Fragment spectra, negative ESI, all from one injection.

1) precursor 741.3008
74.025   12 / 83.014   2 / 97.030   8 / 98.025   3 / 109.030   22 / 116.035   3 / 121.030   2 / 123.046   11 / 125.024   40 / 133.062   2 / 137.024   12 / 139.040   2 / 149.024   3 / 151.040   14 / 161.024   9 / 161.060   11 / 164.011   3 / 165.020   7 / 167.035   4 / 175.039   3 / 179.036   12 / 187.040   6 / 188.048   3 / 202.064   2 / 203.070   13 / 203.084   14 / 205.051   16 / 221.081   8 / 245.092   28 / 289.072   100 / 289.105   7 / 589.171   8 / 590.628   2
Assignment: By mass alone: 151.040 C8H7O3-, 137.024 C7H5O3-, 125.024 C6H5O3-, 123.046 C7H7O2-, 109.030 C6H5O2-, 97.030 C5H5O2-, 74.025 C2H4NO2-. CE 27.5.

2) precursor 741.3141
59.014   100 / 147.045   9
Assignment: By mass alone: 59.014 C2H3O2-. Candidate ion formulas, none certain: C39H49O14- (63% of fragment height). CE 27.5.

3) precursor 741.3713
59.014   100 [C2H3O2-] / 71.014   12 [C3H3O2-] / 73.029   11 [C3H5O2-] / 89.024   18 [C3H5O3-] / 101.025   8 [C4H5O3-] / 113.025   7 [C5H5O3-] / 117.056   34 [C5H9O3-] / 119.035   7 [C4H7O4-] / 179.056   9 [C6H11O6-] / 741.376   7 [precursor]
Assignment: Best ion formula, uncertain: C37H57O15-. Confidence 0.76. CE 27.5.

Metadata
Species named by the depositors: Taxus wallichiana var. chinensis
MS platform: Q Exactive
Title: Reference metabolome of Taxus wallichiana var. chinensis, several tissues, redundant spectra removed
